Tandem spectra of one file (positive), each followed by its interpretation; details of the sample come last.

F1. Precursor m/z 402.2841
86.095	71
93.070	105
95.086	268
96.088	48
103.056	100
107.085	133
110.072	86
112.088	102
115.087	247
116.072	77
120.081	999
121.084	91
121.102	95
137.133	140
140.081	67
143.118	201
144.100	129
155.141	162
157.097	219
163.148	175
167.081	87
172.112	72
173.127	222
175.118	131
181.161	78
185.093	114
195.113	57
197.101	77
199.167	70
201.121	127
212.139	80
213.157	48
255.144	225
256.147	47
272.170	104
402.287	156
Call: Ion formula C21H40NO6+; adduct and structure open. This scan alone may not settle the call. Retention 306 s.

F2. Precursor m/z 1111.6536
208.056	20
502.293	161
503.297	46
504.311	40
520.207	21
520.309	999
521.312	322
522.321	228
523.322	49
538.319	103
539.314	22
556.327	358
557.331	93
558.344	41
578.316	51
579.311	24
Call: Ion formula C58H99N2O14S2+; adduct and structure open. Another ion of the same compound would help confirm this. Much of the strong signal is not assigned to this ion. Retention 288 s.

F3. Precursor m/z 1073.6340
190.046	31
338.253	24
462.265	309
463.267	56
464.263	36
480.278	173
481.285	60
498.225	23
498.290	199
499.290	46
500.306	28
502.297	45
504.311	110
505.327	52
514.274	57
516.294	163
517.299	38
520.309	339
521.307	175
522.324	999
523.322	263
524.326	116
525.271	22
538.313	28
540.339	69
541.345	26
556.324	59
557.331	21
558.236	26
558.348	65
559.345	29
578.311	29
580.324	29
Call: Tentative composition C50H97N4O16S2+. Another ion of the same compound would help confirm this. Much of the strong signal is not assigned to this ion. Retention 290 s.

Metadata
Sample origin: Mus musculus
Acquired on: maXis
Background: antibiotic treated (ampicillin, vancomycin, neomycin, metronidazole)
Extract: methanol-water (7:3)
Health: healthy
Method: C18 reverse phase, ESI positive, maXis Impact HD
Dataset: Antibiotic Mice All Tissue
Tags: Antibiotics, Bile Acids, Mice tissue
